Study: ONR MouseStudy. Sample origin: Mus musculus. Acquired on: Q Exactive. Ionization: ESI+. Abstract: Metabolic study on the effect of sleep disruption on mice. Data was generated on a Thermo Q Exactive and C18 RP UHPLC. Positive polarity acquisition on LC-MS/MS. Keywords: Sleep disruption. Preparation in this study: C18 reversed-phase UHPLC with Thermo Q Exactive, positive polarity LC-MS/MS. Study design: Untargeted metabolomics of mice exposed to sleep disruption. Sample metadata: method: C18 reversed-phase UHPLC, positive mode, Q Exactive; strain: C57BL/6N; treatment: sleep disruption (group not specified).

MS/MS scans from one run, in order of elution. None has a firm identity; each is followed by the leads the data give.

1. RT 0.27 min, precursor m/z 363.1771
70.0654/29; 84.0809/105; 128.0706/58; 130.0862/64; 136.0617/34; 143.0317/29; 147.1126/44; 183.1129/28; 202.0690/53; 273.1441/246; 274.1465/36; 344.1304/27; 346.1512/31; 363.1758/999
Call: Precursor loses NH3 to 346.1512. Tentative formulas, best first: C16H23N6O4+ (score 0.51, explains 80%). Top candidate: [M+H]+ of C16H22N6O4. Assuming C16H23N6O4+: assigned ions: 346.1512 C16H20N5O4+, 273.1441 C13H17N6O+, 183.1129 C9H15N2O2+, 147.1126 C6H15N2O2+, 136.0617 C5H6N5+, 130.0862 C6H12NO2+, 128.0706 C6H10NO2+, 84.0809 C5H10N+, 70.0654 C4H8N+.

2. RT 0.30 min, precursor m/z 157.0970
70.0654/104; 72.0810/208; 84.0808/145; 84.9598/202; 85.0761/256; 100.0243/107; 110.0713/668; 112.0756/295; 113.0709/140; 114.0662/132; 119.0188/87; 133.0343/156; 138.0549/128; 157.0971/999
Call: Ion formula C7H13N2O2+; adduct and structure open.

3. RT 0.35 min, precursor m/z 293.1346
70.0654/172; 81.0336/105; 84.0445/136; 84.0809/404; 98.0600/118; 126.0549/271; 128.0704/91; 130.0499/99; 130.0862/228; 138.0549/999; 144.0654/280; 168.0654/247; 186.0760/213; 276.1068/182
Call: Tentative composition C11H21N2O7+. (p = 0.88).
Peak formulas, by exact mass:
  m/z 70.0654 C4H8N+
  m/z 81.0336 C5H5O+
  m/z 84.0445 C4H6NO+
  m/z 84.0809 C5H10N+
  m/z 98.0600 C5H8NO+
  m/z 126.0549 C6H8NO2+
  m/z 128.0704 C6H10NO2+
  m/z 130.0499 C5H8NO3+
  m/z 130.0862 C6H12NO2+
  m/z 138.0549 C7H8NO2+
  m/z 144.0654 C6H10NO3+
  m/z 168.0654 C8H10NO3+
  m/z 186.0760 C8H12NO4+
  m/z 276.1068 C11H18NO7+ (loss of NH3)
Chance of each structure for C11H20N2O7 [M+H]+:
  CC(=O)NC1C(O)OC(CO)C(O)C1OC(C)C(N)=O 0.21
  CC(=O)NC1C(OCC(N)C=O)OC(CO)C(O)C1O 0.03
  not listed 0.76

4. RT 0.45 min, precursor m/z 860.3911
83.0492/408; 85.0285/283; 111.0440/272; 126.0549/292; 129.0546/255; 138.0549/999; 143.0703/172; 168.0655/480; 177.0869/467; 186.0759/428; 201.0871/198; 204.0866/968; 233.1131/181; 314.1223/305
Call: Tentative composition C40H62NO19+. (p = 0.53).
Peak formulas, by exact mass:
  m/z 83.0492 C5H7O+
  m/z 85.0285 C4H5O2+
  m/z 111.0440 C6H7O2+
  m/z 126.0549 C6H8NO2+
  m/z 129.0546 C6H9O3+
  m/z 138.0549 C7H8NO2+
  m/z 143.0703 C7H11O3+
  m/z 168.0655 C8H10NO3+
  m/z 186.0759 C8H12NO4+
  m/z 204.0866 C8H14NO5+
  m/z 314.1223 C14H20NO7+

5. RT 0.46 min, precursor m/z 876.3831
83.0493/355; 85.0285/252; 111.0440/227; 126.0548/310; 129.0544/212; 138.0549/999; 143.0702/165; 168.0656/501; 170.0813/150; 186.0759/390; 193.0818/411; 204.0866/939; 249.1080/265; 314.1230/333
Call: Fragments with one fitting formula: 85.0285 C4H5O2+, 83.0493 C5H7O+.

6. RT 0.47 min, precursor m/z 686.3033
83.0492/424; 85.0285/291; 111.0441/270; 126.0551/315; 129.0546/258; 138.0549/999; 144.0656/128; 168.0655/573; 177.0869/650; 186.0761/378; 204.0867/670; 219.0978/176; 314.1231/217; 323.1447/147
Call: Fragments with one fitting formula: 144.0656 C6H10NO3+, 126.0551 C6H8NO2+, 85.0285 C4H5O2+.

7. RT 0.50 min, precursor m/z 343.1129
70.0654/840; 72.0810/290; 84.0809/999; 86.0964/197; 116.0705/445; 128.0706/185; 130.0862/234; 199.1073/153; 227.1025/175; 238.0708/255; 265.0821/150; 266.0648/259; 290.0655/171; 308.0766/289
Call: Precursor loses H2O + NH3 to 308.0766. Tentative formulas, best first: C14H19N2O8+ (score 0.69, explains 96%). Top candidate: [M+H]+ of C14H18N2O8. Assuming C14H19N2O8+: assigned ions: 308.0766 C14H14NO7+, 290.0655 C14H12NO6+, 266.0648 C12H12NO6+, 265.0821 C12H13N2O5+, 238.0708 C11H12NO5+, 227.1025 C10H15N2O4+, 199.1073 C9H15N2O3+, 130.0862 C6H12NO2+, 128.0706 C6H10NO2+, 116.0705 C5H10NO2+, 86.0964 C5H12N+, 84.0809 C5H10N+, 72.0810 C4H10N+, 70.0654 C4H8N+.

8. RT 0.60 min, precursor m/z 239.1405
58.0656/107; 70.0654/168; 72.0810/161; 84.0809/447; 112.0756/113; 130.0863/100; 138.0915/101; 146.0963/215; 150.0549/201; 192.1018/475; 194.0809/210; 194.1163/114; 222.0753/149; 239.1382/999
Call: Fragments with one fitting formula: 146.0963 C10H12N+, 138.0915 C8H12NO+, 84.0809 C5H10N+, 72.0810 C4H10N+, 70.0654 C4H8N+, 58.0656 C3H8N+. Commonly read as 84.0809 (lysine or pipecolate immonium), 70.0654 (proline immonium), though other structures fit.

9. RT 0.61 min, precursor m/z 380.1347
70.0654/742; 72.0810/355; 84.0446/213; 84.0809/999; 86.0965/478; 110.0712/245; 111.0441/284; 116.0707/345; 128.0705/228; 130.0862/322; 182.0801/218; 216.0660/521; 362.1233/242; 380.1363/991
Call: Precursor loses H2O to 362.1233. Tentative formulas, best first: C18H22NO8+ (score 0.60, explains 88%); C19H26NO3S2+ (score 0.09, explains 92%). Assuming C18H22NO8+: peaks explained: 362.1233 C18H20NO7+, 216.0660 C12H10NO3+, 182.0801 C9H12NO3+, 130.0862 C6H12NO2+, 128.0705 C6H10NO2+, 116.0707 C5H10NO2+, 111.0441 C6H7O2+, 86.0965 C5H12N+, 84.0809 C5H10N+, 84.0446 C4H6NO+, 72.0810 C4H10N+, 70.0654 C4H8N+.

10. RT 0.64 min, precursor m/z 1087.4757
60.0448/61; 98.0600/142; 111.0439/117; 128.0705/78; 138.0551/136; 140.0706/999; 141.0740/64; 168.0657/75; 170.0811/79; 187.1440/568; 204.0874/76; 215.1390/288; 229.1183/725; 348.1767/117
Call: Fragments with one fitting formula: 168.0657 C8H10NO3+, 138.0551 C7H8NO2+, 60.0448 C2H6NO+.

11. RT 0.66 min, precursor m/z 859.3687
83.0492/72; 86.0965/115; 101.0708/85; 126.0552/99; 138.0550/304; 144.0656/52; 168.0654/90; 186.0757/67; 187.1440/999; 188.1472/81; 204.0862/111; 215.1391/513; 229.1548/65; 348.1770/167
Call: Fragments with one fitting formula: 144.0656 C6H10NO3+, 126.0552 C6H8NO2+, 101.0708 C4H9N2O+, 86.0965 C5H12N+.

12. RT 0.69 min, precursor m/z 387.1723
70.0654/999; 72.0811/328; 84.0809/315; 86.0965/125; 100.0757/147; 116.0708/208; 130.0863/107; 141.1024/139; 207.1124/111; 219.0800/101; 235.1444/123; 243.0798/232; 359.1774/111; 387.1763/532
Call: Tentative composition C15H28N2NaO8+. Another ion of the same compound would help confirm this. (p = 0.63).
Peak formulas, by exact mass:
  m/z 70.0654 C4H8N+
  m/z 72.0811 C4H10N+
  m/z 84.0809 C5H10N+
  m/z 86.0965 C5H12N+
  m/z 100.0757 C5H10NO+
  m/z 116.0708 C5H10NO2+
  m/z 130.0863 C6H12NO2+
  m/z 141.1024 C7H13N2O+
  m/z 207.1124 C11H15N2O2+
  m/z 235.1444 C13H19N2O2+
  m/z 359.1774 C14H28N2NaO7+ (loss of CO)
  m/z 387.1763 C15H28N2NaO8+ (precursor)

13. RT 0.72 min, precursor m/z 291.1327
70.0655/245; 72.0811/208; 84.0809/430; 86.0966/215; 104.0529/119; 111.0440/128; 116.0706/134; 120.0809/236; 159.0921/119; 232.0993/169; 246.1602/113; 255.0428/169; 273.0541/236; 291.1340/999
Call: Tentative composition C15H19N2O4+. (p = 0.53).
Peak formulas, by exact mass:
  m/z 70.0655 C4H8N+
  m/z 72.0811 C4H10N+
  m/z 84.0809 C5H10N+
  m/z 86.0966 C5H12N+
  m/z 111.0440 C6H7O2+
  m/z 116.0706 C5H10NO2+
  m/z 120.0809 C8H10N+
  m/z 159.0921 C10H11N2+
  m/z 291.1340 C15H19N2O4+ (precursor)

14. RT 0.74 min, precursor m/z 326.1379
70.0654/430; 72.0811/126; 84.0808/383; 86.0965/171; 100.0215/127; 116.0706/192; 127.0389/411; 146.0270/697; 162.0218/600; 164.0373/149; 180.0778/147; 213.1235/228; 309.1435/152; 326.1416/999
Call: Fragments with one fitting formula: 116.0706 C5H10NO2+, 86.0965 C5H12N+, 84.0808 C5H10N+, 72.0811 C4H10N+, 70.0654 C4H8N+. Commonly read as 86.0965 (leucine or isoleucine immonium), 84.0808 (lysine or pipecolate immonium), 70.0654 (proline immonium), though other structures fit. Tentative formulas, best first: C11H24N3O6S+ (score 0.08, explains 92%).

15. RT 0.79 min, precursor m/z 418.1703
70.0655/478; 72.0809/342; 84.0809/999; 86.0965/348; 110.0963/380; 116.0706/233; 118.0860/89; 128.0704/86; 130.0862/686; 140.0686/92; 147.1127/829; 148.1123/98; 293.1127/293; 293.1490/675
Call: Fragments with one fitting formula: 148.1123 C10H14N+, 147.1127 C6H15N2O2+, 118.0860 C5H12NO2+, 116.0706 C5H10NO2+, 110.0963 C7H12N+, 86.0965 C5H12N+, 84.0809 C5H10N+, 72.0809 C4H10N+, 70.0655 C4H8N+. Commonly read as 86.0965 (leucine or isoleucine immonium), 84.0809 (lysine or pipecolate immonium), 70.0655 (proline immonium), though other structures fit.
